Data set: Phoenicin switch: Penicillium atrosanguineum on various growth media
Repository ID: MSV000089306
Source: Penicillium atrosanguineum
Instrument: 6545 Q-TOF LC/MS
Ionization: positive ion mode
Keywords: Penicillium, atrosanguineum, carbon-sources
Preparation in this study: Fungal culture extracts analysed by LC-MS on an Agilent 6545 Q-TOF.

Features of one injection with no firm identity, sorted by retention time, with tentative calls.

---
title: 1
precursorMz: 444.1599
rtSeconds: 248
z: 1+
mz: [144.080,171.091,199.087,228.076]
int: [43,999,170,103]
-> Small ions: 171.091 C11H11N2+. Formula candidates: C18H26N3O10+ 0.40; C14H32NNaO11P+ 0.12; C19H22N7O6+ 0.09.

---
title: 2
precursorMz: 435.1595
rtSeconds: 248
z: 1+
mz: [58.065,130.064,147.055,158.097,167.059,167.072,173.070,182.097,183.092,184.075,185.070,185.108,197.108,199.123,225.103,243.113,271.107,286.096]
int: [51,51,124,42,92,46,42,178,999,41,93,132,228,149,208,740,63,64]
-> Small ions: 58.065 C3H8N+. Formula candidates: C17H27N2O11+ 0.47.

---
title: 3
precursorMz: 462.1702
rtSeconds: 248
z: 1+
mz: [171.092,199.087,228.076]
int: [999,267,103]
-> Formula candidates: C18H28N3O11+ 0.40.

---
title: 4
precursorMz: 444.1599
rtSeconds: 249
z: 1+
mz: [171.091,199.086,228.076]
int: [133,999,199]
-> Small ions: 171.091 C11H11N2+. Formula candidates: C18H26N3O10+ 0.40.

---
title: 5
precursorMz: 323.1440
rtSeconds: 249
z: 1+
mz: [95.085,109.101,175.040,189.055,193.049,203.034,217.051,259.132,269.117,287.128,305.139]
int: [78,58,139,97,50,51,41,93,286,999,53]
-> Small ions: 109.101 C8H13+, 95.085 C7H11+.

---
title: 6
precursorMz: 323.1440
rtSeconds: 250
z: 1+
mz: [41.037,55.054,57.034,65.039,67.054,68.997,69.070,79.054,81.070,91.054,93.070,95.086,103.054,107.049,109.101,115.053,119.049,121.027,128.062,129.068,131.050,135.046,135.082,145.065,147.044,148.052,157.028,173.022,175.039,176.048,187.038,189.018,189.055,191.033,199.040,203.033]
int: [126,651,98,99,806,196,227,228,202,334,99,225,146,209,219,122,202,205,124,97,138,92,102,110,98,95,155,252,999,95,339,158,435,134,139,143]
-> Reads as metal adduct ion. Estimated probability 0.61.

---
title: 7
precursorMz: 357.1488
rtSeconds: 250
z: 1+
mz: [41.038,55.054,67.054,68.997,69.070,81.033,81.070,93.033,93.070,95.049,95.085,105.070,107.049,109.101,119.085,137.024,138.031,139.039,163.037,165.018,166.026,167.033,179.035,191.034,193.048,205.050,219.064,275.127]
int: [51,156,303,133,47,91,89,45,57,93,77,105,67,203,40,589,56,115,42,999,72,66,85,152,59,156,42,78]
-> Small ions: 109.101 C8H13+, 105.070 C8H9+, 95.085 C7H11+, 93.070 C7H9+, 81.070 C6H9+, 67.054 C5H7+, 55.054 C4H7+, 41.038 C3H5+.

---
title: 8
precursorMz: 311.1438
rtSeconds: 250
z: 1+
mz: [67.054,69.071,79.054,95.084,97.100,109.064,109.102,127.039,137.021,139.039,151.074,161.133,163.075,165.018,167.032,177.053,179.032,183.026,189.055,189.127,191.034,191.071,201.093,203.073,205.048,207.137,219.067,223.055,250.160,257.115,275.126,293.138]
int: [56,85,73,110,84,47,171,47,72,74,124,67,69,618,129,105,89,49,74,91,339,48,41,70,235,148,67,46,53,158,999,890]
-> Small ions: 161.133 C12H17+, 139.039 C7H7O3+, 109.102 C8H13+, 97.100 C7H13+, 79.054 C6H7+, 67.054 C5H7+.

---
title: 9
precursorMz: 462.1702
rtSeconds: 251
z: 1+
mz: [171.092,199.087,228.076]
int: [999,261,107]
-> Formula candidates: C18H28N3O11+ 0.41.

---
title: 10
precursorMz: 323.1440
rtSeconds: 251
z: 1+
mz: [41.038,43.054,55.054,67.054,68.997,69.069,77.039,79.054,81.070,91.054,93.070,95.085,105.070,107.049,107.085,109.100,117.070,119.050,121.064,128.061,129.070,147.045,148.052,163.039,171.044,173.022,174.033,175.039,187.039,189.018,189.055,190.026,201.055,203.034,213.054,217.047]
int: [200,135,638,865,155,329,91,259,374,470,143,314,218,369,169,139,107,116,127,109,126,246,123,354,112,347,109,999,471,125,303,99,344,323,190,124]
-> Small ions: 129.070 C10H9+, 117.070 C9H9+, 109.100 C8H13+, 107.085 C8H11+, 107.049 C7H7O+, 105.070 C8H9+, 95.085 C7H11+, 93.070 C7H9+, 91.054 C7H7+, 81.070 C6H9+, 79.054 C6H7+, 77.039 C6H5+, 69.069 C5H9+, 67.054 C5H7+, 55.054 C4H7+, 43.054 C3H7+, 41.038 C3H5+.

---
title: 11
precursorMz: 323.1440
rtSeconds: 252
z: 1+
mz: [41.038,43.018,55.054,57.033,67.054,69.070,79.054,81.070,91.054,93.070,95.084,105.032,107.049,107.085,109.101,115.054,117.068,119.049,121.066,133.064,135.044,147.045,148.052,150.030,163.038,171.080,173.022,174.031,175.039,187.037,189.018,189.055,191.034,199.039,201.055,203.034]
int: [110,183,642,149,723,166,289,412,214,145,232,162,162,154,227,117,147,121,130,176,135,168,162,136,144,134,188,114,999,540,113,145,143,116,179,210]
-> Small ions: 121.066 C8H9O+, 115.054 C9H7+, 109.101 C8H13+, 107.085 C8H11+, 93.070 C7H9+, 91.054 C7H7+, 81.070 C6H9+, 79.054 C6H7+, 69.070 C5H9+, 67.054 C5H7+, 57.033 C3H5O+, 55.054 C4H7+, 43.018 C2H3O+, 41.038 C3H5+.

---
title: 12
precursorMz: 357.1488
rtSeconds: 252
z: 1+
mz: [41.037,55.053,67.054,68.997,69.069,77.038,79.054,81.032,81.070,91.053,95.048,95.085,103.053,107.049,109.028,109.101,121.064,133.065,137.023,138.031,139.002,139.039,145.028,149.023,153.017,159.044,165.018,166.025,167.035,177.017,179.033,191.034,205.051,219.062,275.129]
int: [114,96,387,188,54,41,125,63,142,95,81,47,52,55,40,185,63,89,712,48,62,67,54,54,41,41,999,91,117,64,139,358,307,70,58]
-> Small ions: 109.101 C8H13+, 107.049 C7H7O+, 103.053 C8H7+, 81.070 C6H9+, 79.054 C6H7+, 69.069 C5H9+, 67.054 C5H7+, 55.053 C4H7+, 41.037 C3H5+.

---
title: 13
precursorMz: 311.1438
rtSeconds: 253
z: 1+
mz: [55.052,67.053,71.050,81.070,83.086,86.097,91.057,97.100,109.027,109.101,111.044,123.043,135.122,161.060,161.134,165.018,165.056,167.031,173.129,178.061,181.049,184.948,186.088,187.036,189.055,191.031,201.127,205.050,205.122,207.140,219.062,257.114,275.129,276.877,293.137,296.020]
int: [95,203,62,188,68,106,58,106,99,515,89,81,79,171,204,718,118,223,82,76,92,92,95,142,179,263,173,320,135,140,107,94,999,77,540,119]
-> Small ions: 109.101 C8H13+, 86.097 C5H12N+, 83.086 C6H11+, 81.070 C6H9+, 71.050 C4H7O+.

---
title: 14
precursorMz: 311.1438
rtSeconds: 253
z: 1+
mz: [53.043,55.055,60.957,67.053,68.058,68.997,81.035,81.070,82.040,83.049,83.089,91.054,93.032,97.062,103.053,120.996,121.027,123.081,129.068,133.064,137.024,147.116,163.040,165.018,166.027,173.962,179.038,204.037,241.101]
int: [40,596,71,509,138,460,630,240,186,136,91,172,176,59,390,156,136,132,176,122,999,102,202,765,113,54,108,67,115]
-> Small ions: 123.081 C8H11O+, 91.054 C7H7+, 81.070 C6H9+, 67.053 C5H7+, 55.055 C4H7+.

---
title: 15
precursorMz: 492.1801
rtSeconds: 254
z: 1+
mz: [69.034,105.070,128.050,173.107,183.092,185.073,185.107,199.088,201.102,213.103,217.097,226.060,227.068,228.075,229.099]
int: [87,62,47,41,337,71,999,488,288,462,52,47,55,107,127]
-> Small ions: 105.070 C8H9+, 69.034 C4H5O+.

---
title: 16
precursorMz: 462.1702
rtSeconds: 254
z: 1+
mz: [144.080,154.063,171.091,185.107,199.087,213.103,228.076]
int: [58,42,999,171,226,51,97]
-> Small ions: 171.091 C11H11N2+, 144.080 C10H10N+.
